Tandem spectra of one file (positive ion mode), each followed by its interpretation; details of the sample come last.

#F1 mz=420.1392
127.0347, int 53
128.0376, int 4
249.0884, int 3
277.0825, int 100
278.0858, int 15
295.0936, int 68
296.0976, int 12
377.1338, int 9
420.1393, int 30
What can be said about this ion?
[M+H]+ of C20H19F2N3O5, probably Dolutegravir, CC1CCOC2Cn3cc(C(=O)NCc4ccc(F)cc4F)c(=O)c(O)c3C(=O)N12. Likely class: Pyridines and derivatives. This scan alone may not settle the call. RT 4.6 min.
Ranked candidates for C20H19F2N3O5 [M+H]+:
- Dolutegravir, CC1CCOC2Cn3cc(C(=O)NCc4ccc(F)cc4F)c(=O)c(O)c3C(=O)N12 88%
- none of these 12%

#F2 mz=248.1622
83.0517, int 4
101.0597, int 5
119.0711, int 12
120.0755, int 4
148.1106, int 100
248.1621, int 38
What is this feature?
Best ion formula, uncertain: C15H22NO2+. This scan alone may not settle the call. RT 2.6 min.
Peak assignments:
- 101.0597 C5H9O2+
- 148.1106 C10H14N+
- 248.1621 precursor

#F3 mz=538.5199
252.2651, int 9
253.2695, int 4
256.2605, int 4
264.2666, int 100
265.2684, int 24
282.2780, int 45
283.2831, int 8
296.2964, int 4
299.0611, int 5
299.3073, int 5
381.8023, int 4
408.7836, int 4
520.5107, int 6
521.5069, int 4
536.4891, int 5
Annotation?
Tentatively the lipid Cer 34:1;O2 (C34H67NO3, [M+H]+). This scan alone may not settle the call. RT 10.6 min.
Peak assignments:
- 252.2651 C17H34N+
- 256.2605 C16H34NO+
- 264.2666 C18H34N+
- 282.2780 C18H36NO+

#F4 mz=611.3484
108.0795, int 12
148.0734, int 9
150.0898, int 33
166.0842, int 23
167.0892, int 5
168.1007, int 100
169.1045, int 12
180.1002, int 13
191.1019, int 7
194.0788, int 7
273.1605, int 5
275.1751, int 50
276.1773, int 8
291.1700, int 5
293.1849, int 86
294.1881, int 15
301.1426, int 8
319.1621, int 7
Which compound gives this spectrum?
Ion C33H47N4O7+, likely [M+H]+ of C33H46N4O7; structure open. Likely class: Tetrapyrroles and derivatives. RT 4.7 min.
Peak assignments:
- 108.0795 C7H10N+
- 148.0734 C9H10NO+
- 150.0898 C9H12NO+
- 166.0842 C9H12NO2+
- 168.1007 C9H14NO2+
- 180.1002 C10H14NO2+
- 191.1019 C7H15N2O4+
- 194.0788 C10H12NO3+
- 273.1605 C21H21+

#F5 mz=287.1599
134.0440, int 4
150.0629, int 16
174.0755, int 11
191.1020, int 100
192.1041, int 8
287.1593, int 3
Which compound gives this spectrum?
[M+H]+ of C14H18N6O, probably abacavir, Nc1nc(NC2CC2)c2ncn(C3C=CC(CO)C3)c2n1. Likely class: Nucleoside and nucleotide analogues. RT 2.4 min.
Ranked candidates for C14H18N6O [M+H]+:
- abacavir, Nc1nc(NC2CC2)c2ncn(C3C=CC(CO)C3)c2n1 89%
- Nc1nc(C2CC2)c2nc(N)n(C3C=CC(CO)C3)c2n1 3%
- none of these 8%
Peak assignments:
- 134.0440 C5H4N5+
- 174.0755 C8H8N5+
- 191.1020 C8H11N6+ (*n1cnc2c(NC3CC3)nc(N)nc21)
- 287.1593 precursor

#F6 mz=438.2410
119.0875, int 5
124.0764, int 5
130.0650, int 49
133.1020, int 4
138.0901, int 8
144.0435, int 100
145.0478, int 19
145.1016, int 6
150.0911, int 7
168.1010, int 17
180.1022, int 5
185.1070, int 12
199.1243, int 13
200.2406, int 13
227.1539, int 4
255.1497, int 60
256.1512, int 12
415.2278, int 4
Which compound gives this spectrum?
Best ion formula, uncertain: C25H32N3O4+. This scan alone may not settle the call. RT 4.6 min.
Peak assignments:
- 130.0650 C9H8N+
- 138.0901 C8H12NO+
- 144.0435 C9H6NO+
- 150.0911 C9H12NO+
- 168.1010 C9H14NO2+
- 185.1070 C12H13N2+
- 227.1539 C15H19N2+

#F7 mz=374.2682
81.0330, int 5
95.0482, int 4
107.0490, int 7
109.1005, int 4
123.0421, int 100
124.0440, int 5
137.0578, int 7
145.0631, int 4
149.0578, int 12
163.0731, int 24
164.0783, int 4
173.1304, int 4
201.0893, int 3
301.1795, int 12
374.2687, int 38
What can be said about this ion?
Best ion formula, uncertain: C23H36NO3+. RT 6.4 min.
Peak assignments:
- 81.0330 C5H5O+
- 95.0482 C6H7O+
- 107.0490 C7H7O+
- 123.0421 C7H7O2+
- 137.0578 C8H9O2+
- 149.0578 C9H9O2+
- 163.0731 C10H11O2+
- 301.1795 C19H25O3+ (loss of C4H11N)
- 374.2687 precursor

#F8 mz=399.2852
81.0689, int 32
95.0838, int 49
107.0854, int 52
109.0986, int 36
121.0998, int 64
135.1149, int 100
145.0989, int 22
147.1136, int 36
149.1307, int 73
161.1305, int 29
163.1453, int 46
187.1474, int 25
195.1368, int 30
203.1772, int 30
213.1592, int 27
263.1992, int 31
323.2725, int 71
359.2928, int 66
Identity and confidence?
Tentatively Lithocholic acid, CC(CCC(=O)O)C1CCC2C3CCC4CC(O)CCC4(C)C3CCC12C (C24H40O3, [M+Na]+). Likely class: Steroids and steroid derivatives. RT 6.8 min.
Ranked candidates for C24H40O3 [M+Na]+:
- Lithocholic acid, CC(CCC(=O)O)C1CCC2C3CCC4CC(O)CCC4(C)C3CCC12C 50%
- CC(CCC(=O)O)C1CCC2C3CCC4CCCCC4(C)C3C(O)CC12C 10%
- 7alpha-Hydroxy-5beta-cholan-24-oic Acid, CC(CCC(=O)O)C1CCC2C3C(O)CC4CCCCC4(C)C3CCC12C 9%
- CC(CCC(=O)O)C1CCC2C3CC(O)C4CCCCC4(C)C3CCC12C 4%
- CC(CCC(=O)O)C1CCC2C3CCC4CC(O)CCC4C3CCCC12C 4%
- none of these 23%
Peak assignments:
- 81.0689 C6H9+
- 107.0854 C8H11+
- 121.0998 C9H13+
- 149.1307 C11H17+
- 161.1305 C12H17+
- 187.1474 C14H19+
- 195.1368 C12H19O2+
- 263.1992 C17H27O2+
- 323.2725 C24H35+ (loss of H5NaO3)
- 359.2928 C24H39O2+ (loss of HNaO)

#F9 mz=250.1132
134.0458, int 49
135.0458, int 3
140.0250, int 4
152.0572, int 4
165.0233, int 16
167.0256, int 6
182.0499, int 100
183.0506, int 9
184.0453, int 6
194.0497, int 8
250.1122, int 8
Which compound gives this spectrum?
Ion C11H16N5S+, likely [M+H]+ of C11H15N5S; structure open. RT 4.4 min.

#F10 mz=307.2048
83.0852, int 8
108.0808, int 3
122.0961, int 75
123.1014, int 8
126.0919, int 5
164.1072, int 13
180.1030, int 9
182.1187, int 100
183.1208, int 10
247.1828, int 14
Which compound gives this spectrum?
Best ion formula, uncertain: C17H27N2O3+. RT 4.3 min.

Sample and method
Organism or sample type: Homo sapiens
MS platform: maXis
Study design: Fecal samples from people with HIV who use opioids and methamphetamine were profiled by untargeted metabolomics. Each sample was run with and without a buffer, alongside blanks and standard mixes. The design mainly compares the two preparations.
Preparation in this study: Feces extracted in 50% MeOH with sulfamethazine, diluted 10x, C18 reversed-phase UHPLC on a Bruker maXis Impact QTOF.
Sample metadata: material: feces; method: C18 RP-UHPLC, Bruker maXis Impact; clinical group: HIV infection with opioid and methamphetamine addiction; extract: 50% methanol; treatment: no buffer
Title: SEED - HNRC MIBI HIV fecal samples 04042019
Keywords: CMI, SEED, HIV, fecal, Human
